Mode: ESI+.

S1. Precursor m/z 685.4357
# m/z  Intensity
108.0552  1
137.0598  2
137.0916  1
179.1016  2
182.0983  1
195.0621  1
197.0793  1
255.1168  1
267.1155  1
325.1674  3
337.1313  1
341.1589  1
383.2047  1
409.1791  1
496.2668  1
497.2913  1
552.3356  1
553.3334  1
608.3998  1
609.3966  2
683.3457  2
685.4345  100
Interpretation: Best ion formula, uncertain: C42H63NaO4P+. A better scan would help confirm this. tR 782 s.

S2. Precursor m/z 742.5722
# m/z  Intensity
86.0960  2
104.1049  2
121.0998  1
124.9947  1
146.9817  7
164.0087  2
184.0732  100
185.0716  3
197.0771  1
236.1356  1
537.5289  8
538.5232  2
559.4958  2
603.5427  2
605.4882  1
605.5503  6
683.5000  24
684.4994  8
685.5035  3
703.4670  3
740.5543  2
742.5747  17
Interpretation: Likely the lipid PC O-34:3 (C42H80NO7P, [M+H]+). tR 780 s.
Assigned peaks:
683.5000 C39H72O7P+ (loss of C3H9N)
742.5747 C42H81NO7P+ precursor

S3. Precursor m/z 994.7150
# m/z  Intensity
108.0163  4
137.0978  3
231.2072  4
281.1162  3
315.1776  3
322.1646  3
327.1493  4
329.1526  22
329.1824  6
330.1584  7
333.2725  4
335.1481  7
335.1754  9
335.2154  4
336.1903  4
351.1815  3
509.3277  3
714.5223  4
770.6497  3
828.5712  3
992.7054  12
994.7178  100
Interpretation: A weak lead: Hex2Cer 42:2;O2, C54H101NO13, [M+Na]+. Another ion of the same compound would help confirm this. tR 785 s.
Assigned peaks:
281.1162 C18H17O3+
315.1776 C14H28NaO6+
322.1646 C17H24NO5+
329.1526 C23H21O2+
329.1824 C16H27NO6+•
335.1481 C18H23O6+
351.1815 C22H25NO3+•
509.3277 C35H43NO2+•
770.6497 C45H88NO8+
994.7178 C54H101NNaO13+ precursor

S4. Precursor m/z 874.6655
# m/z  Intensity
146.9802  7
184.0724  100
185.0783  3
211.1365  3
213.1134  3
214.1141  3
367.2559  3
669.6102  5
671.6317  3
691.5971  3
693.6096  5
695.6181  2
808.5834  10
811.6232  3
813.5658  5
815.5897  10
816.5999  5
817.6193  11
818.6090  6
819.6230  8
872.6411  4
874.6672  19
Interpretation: Likely the lipid PC O-44:7 (C52H92NO7P, [M+H]+). tR 789 s.
Assigned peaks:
815.5897 C49H84O7P+ (loss of C3H9N)
819.6230 C49H88O7P+ (loss of C3H5N)
874.6672 C52H93NO7P+ precursor

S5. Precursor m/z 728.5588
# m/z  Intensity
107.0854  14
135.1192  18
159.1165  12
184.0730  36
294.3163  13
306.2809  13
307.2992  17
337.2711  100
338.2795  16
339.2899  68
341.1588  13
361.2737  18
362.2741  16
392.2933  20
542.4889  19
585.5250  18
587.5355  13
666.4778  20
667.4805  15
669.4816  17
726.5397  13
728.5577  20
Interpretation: Best ion formula, uncertain: C41H79NO7P+. tR 767 s.

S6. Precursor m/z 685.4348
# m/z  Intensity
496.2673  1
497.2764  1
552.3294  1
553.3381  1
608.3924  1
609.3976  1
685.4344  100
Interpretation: Best ion formula, uncertain: C42H63NaO4P+. Another ion of the same compound would help confirm this. tR 787 s.

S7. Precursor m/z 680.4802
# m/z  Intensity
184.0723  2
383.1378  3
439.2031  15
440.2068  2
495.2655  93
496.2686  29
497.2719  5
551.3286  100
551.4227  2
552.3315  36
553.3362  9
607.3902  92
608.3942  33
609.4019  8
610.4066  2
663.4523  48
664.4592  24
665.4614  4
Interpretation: Best ion formula, uncertain: C42H67NO4P+. tR 786 s.
Assigned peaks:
495.2655 C30H40O4P+
607.3902 C38H56O4P+ (loss of C4H11N)
663.4523 C42H64O4P+ (loss of NH3)
664.4592 C42H65O4P+•

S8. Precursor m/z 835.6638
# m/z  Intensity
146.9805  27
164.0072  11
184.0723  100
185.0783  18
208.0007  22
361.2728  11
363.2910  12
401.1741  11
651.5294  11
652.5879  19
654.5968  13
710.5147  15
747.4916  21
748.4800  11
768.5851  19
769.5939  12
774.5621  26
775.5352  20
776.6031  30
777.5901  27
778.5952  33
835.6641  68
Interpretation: Best ion formula, uncertain: C49H92N2O6P+. A better scan would help confirm this. tR 765 s.
Assigned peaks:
208.0007 C5H7NO6P+
361.2728 C23H37O3+
654.5968 C47H76N+
776.6031 C47H85O6P+•
777.5901 C45H82N2O6P+ (loss of C4H10)
778.5952 C45H83N2O6P+•
835.6641 C49H92N2O6P+ precursor

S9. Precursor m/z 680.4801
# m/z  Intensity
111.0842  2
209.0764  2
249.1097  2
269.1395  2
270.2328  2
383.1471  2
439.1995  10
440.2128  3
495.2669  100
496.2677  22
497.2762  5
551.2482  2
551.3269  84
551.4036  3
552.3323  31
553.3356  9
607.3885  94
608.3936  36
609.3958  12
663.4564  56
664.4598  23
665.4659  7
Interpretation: Best ion formula, uncertain: C42H67NO4P+. tR 783 s.

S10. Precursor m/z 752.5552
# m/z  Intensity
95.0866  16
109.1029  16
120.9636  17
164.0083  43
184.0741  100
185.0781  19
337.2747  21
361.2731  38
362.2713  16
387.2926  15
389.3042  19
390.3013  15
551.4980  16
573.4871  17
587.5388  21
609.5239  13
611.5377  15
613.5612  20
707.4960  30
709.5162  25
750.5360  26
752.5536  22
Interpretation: The ion is C43H79NO7P+. A better scan would help confirm this. tR 782 s.
Assigned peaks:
337.2747 C24H35N+•
361.2731 C23H37O3+
389.3042 C25H41O3+
573.4871 C37H65O4+
587.5388 C39H71O3+
611.5377 C41H71O3+
707.4960 C41H72O7P+ (loss of C2H7N)
709.5162 C41H74O7P+ (loss of C2H5N)
752.5536 C43H79NO7P+ precursor

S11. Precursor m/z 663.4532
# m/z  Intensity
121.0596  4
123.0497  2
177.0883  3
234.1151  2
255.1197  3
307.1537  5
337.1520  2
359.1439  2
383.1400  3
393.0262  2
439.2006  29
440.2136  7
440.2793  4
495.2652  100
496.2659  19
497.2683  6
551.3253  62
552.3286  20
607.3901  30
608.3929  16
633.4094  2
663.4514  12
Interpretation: [M+H]+ of C42H63O4P; best candidate, uncertain: Tris(2,4-di-tert-butylphenyl)phosphate, CC(C)(C)c1ccc(OP(=O)(Oc2ccc(C(C)(C)C)cc2C(C)(C)C)Oc2ccc(C(C)(C)C)cc2C(C)(C)C)c(C(C)(C)C)c1. tR 784 s.
Ranked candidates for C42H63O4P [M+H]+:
61% Tris(2,4-di-tert-butylphenyl)phosphate, CC(C)(C)c1ccc(OP(=O)(Oc2ccc(C(C)(C)C)cc2C(C)(C)C)Oc2ccc(C(C)(C)C)cc2C(C)(C)C)c(C(C)(C)C)c1
39% other
Assigned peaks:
439.2006 C26H32O4P+
495.2652 C30H40O4P+
551.3253 C34H48O4P+
607.3901 C38H56O4P+ (loss of C4H8)
663.4514 C42H64O4P+ precursor

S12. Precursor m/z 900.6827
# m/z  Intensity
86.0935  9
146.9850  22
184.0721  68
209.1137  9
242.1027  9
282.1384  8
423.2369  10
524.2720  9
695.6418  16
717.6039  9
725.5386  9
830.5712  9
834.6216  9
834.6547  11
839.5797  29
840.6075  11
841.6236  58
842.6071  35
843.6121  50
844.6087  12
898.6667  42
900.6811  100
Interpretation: Best ion formula, uncertain: C52H96NNaO7P+. Another ion of the same compound would help confirm this. tR 789 s.

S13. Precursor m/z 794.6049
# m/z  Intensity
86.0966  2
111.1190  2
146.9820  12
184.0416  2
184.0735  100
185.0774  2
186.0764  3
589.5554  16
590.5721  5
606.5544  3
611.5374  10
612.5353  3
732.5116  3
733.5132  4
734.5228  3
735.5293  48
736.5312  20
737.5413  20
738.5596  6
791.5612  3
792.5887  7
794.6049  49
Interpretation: Likely the lipid PC O-38:5 (C46H84NO7P, [M+H]+). A better scan would help confirm this. tR 780 s.
Assigned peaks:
611.5374 C41H71O3+
735.5293 C43H76O7P+ (loss of C3H9N)
794.6049 C46H85NO7P+ precursor

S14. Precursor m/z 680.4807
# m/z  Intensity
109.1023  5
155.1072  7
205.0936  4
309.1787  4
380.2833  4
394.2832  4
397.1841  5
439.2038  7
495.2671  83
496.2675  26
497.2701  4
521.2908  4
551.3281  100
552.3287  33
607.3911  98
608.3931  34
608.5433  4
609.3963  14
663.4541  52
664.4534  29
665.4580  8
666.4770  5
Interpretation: Best ion formula, uncertain: C42H67NO4P+. A better scan would help confirm this. tR 782 s.

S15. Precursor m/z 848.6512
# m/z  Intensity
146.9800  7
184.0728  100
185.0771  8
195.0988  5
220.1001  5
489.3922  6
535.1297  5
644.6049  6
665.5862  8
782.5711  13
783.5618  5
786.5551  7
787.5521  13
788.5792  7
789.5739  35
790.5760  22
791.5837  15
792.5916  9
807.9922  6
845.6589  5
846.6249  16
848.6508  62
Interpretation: Likely the lipid PC O-42:6 (C50H90NO7P, [M+H]+). tR 781 s.
Assigned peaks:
489.3922 C31H53O4+
789.5739 C47H82O7P+ (loss of C3H9N)
848.6508 C50H91NO7P+ precursor

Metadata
Source: Homo sapiens
Acquired on: maXis
Extract: ethyl acetate and methanol
Clinical group: cystic fibrosis
Material: sputum
Method: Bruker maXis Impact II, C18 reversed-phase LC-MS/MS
Title: Longitudinal CF Sputum Samples
